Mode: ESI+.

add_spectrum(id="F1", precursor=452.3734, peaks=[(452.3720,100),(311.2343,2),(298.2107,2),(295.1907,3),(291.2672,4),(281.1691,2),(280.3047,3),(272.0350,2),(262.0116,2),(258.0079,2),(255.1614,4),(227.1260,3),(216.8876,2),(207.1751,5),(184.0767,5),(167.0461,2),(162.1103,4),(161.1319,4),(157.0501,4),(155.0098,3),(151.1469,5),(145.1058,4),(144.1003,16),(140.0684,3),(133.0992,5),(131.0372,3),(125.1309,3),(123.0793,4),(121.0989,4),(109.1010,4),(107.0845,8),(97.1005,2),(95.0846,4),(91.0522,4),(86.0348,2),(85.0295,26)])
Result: Best ion formula, uncertain: C27H50NO4+. A better scan would help confirm this. Observed at 7.0 min.

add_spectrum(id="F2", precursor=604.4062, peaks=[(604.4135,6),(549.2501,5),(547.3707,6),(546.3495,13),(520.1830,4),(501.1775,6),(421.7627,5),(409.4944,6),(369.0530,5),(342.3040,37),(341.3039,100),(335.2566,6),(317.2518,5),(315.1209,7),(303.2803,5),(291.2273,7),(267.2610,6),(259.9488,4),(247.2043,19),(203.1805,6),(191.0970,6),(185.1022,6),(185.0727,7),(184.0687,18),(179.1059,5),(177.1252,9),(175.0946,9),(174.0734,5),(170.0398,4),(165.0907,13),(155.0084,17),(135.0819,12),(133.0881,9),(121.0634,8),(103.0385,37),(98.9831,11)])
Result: [M+NH4]+ of C31H54O10; best candidate, uncertain: CCCCCCCCCc1ccc(OCCOCCOCCOCCOCCOCCOCCOCC(=O)O)cc1. A better scan would help confirm this. Estimated probability 0.51. Observed at 7.0 min.
Ranked candidates for C31H54O10 [M+NH4]+: CCCCCCCCCc1ccc(OCCOCCOCCOCCOCCOCCOCCOCC(=O)O)cc1: 0.51 | CCC(C)CCC(CC)c1ccc(OCCOCCOCCOCCOCCOCCOCCOCC(=O)O)cc1: 0.05 | other: 0.44
Annotated peaks: 341.3039 C21H41O3+ | 335.2566 C21H35O3+ | 315.1209 C18H19O5+ | 247.2043 C17H27O+ | 179.1059 C11H15O2+ | 165.0907 C10H13O2+ | 121.0634 C8H9O+ | 103.0385 C4H7O3+

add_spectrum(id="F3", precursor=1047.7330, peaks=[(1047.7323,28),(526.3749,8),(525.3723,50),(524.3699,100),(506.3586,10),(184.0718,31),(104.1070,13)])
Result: Ion formula C52H109N2O14P2+; adduct and structure open. Some main peaks are unassigned, so the spectrum may be mixed. Observed at 7.2 min.

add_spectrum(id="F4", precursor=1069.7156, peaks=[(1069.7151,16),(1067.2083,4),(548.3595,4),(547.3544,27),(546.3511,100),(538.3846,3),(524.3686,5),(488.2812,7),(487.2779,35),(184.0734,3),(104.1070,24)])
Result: Ion formula C52H108N2NaO14P2+; adduct and structure open. Some main peaks are unassigned, so the spectrum may be mixed. Observed at 7.2 min.

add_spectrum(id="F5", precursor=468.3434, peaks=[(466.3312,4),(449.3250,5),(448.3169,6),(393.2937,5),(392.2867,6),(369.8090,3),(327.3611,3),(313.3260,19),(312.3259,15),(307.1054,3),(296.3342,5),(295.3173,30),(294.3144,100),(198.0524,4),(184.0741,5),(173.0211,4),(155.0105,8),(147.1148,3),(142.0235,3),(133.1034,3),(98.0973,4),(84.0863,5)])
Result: Likely the lipid LPE O-18:0 (C23H50NO6P, [M+H]+). Estimated probability 0.85. Observed at 7.2 min.
Annotated peaks: 312.3259 C20H42NO+ | 294.3144 C20H40N+ | 198.0524 C5H13NO5P+ | 173.0211 C3H10O6P+ | 155.0105 C3H8O5P+

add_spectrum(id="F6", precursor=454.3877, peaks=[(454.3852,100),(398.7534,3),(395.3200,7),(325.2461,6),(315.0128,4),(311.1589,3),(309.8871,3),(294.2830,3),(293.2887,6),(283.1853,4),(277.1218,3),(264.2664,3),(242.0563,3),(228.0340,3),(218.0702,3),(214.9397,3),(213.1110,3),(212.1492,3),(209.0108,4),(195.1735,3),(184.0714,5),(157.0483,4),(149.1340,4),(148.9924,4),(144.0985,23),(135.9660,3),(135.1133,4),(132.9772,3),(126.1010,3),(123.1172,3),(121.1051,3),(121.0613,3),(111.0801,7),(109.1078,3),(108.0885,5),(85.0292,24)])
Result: Best ion formula, uncertain: C27H52NO4+. Observed at 7.3 min.

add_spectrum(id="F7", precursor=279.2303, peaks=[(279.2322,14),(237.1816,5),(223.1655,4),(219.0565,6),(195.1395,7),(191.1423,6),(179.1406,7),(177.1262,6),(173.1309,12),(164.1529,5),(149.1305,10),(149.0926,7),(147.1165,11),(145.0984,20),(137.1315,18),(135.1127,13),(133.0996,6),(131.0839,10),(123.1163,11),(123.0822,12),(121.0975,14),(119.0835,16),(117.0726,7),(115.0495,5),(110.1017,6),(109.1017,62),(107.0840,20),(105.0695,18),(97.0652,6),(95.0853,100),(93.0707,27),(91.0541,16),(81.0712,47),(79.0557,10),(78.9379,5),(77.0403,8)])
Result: Ion formula C18H31O2+; adduct and structure open. A better scan would help confirm this. Estimated probability 0.98. Observed at 7.6 min.
Annotated peaks: 279.2322 precursor | 191.1423 C13H19O+ (C5H12O lost) | 177.1262 C12H17O+ | 147.1165 C11H15+ | 137.1315 C10H17+ | 123.1163 C9H15+ | 109.1017 C8H13+ | 105.0695 C8H9+ | 97.0652 C6H9O+ | 95.0853 C7H11+ | 91.0541 C7H7+

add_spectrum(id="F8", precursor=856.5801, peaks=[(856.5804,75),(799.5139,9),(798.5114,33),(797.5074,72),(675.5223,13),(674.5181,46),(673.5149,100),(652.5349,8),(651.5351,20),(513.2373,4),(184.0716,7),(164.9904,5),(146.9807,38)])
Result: A weak lead: PC 40:6, C48H84NO8P, [M+Na]+. Estimated probability 0.56. Observed at 7.8 min.
Annotated peaks: 856.5804 precursor | 797.5074 C45H75NaO8P+ (C3H9N lost) | 652.5349 C37H76NNaO4P+ | 513.2373 C27H39NaO6P+ | 146.9807 C2H5NaO4P+

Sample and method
Organism or sample type: Mus musculus
MS platform: impact
Health: colorectal cancer
Extract: methanol-water (1:1)
Material: caecum tissue
Method: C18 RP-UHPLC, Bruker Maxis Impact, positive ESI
Project: SEED Grants - Intestinal FXR agonism protects against colon cancer via secondary metabolites communication
Keywords: SEED Grants, Mouse, GNPS, Metabolomics
Accession: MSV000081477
